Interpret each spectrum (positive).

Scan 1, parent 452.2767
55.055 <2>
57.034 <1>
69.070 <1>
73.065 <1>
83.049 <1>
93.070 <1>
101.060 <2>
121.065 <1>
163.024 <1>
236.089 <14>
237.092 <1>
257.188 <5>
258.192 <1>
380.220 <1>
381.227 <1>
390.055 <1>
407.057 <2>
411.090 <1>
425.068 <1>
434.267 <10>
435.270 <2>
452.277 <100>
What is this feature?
Neutral losses: H2O to 434.267. Peaks explained: 434.267 C26H37NNaO3+, 257.188 C16H26NaO+, 236.089 C10H15NNaO4+, 55.055 C4H7+. Tentatively Antibiotic PF 1052, CCC(C)C1C(=O)C(=C(O)C2C3C(C)CC(C)CC3C=CC2C2(C)OC2C)C(=O)N1C or a related isomer (C26H39NO4, [M+Na]+). (p = 0.66). tR 398 s.
Possible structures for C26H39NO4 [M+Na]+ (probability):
Antibiotic PF 1052, CCC(C)C1C(=O)C(=C(O)C2C3C(C)CC(C)CC3C=CC2C2(C)OC2C)C(=O)N1C 0.66
C=C(C(C)O)C1C=CC2CC(C)CC(C)C2C1C(O)=C1C(=O)C(C(C)CC)N(C)C1=O 0.07
CC1=CC2CC(C)CC(C)C2C(C(=O)C2=C(O)C(C(C)C)N(C)C2=O)C1C1(C)OC1C 0.06
other 0.21

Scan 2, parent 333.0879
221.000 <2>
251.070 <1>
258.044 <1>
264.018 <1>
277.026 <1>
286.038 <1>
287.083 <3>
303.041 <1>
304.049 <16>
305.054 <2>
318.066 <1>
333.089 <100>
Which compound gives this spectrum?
Reads as metal adduct ion. (p = 0.68). tR 399 s.

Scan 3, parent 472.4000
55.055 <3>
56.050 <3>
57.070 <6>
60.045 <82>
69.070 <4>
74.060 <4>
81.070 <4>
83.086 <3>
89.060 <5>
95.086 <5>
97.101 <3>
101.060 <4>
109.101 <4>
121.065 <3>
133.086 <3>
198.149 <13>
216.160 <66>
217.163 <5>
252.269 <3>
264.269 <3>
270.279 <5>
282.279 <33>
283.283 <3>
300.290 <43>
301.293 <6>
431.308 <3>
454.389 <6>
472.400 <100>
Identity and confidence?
Main product ions: 300.290 C18H38NO2+, 282.279 C18H36NO+, 216.160 C11H22NO3+, 60.045 C2H6NO+. A weak lead: Cer 27:1;O4, C27H53NO5, [M+H]+. (p = 0.68). tR 399 s.

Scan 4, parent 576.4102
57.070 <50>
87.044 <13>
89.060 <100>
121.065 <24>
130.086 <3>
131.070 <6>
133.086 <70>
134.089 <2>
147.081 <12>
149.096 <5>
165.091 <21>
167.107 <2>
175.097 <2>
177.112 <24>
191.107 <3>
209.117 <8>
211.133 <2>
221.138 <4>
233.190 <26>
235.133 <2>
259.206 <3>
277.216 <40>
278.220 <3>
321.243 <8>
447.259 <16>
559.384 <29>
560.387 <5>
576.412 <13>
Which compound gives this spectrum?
Neutral losses: NH3 to 559.384. Assigned ions: 133.086 C6H13O3+, 89.060 C4H9O2+, 57.070 C4H9+. Tentatively Anapoe-X-114, CC(C)(C)CC(C)(C)c1ccc(OCCOCCOCCOCCOCCOCCOCCOCCO)cc1 (C30H54O9, [M+NH4]+). (p = 0.54). tR 399 s.
Possible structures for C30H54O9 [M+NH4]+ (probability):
Anapoe-X-114, CC(C)(C)CC(C)(C)c1ccc(OCCOCCOCCOCCOCCOCCOCCOCCO)cc1 0.54
CCCCCCCCc1ccc(OCCOCCOCCOCCOCCOCCOCCOCCO)cc1 0.11
other 0.35

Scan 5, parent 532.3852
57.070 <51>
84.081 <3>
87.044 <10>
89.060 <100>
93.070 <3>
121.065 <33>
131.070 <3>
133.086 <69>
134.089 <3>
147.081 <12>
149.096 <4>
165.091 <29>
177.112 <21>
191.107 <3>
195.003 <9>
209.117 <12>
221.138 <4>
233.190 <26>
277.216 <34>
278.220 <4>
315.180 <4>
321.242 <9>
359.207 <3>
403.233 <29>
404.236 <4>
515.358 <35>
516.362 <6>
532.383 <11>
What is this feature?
Neutral losses: NH3 to 515.358. Assigned ions: 515.358 C28H51O8+, 277.216 C18H29O2+, 57.070 C4H9+. [M+NH4]+ of C28H50O8, probably CC(C)(C)CC(C)(C)c1ccc(OCCOCCOCCOCCOCCOCCOCCO)cc1. (p = 0.74). tR 400 s.
Possible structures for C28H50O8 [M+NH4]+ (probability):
CC(C)(C)CC(C)(C)c1ccc(OCCOCCOCCOCCOCCOCCOCCO)cc1 0.74
other 0.26

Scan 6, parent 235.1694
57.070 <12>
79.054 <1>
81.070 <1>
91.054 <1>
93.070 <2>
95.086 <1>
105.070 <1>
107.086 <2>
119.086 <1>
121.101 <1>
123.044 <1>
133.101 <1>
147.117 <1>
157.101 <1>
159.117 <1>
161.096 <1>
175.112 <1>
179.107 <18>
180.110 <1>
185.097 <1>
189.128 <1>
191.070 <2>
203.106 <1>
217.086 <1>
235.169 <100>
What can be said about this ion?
Neutral losses: C4H8 to 179.107. Main product ions: 179.107 C11H15O2+, 57.070 C4H9+. [M+H]+ of C15H22O2, probably 3,5-Ditert-butyl-4-hydroxybenzaldehyde, CC(C)(C)c1cc(C=O)cc(C(C)(C)C)c1O. (p = 0.84). tR 400 s.
Possible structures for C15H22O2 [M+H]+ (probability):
3,5-Ditert-butyl-4-hydroxybenzaldehyde, CC(C)(C)c1cc(C=O)cc(C(C)(C)C)c1O 0.84
3,5-Di-tert-butylsalicylaldehyde, CC(C)(C)c1cc(C=O)c(O)c(C(C)(C)C)c1 0.06
other 0.10

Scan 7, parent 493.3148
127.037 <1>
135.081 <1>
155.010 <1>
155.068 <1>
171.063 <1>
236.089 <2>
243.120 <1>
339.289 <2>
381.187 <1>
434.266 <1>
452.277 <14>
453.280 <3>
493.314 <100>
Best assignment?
Fragments: 339.289 C21H39O3+, 171.063 C6H12NaO4+, 155.068 C6H12NaO3+, 135.081 C9H11O+. Best ion formula, uncertain: C26H46NaO7+. tR 400 s.

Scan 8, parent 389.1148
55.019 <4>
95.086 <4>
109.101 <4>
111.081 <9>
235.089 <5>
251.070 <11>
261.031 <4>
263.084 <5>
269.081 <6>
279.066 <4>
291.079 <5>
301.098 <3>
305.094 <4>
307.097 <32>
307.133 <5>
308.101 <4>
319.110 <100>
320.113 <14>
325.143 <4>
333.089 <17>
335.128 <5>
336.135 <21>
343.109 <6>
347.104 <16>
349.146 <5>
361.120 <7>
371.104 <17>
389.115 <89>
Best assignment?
Neutral losses: H2O to 371.104, C2H2O to 347.104. Assigned ions: 371.104 C21H20ClO4+, 347.104 C19H20ClO4+, 333.089 C18H18ClO4+, 319.110 C18H20ClO3+, 307.097 C19H15O4+, 251.070 C16H11O3+. Ion C21H22ClO5+, likely [M+H]+ of C21H21ClO5; structure open. (p = 0.86). tR 400 s.

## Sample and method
Acquired on: Q Exactive
Run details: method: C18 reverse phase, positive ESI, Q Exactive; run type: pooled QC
Title: Chemical and Genetic Fungal Diversity
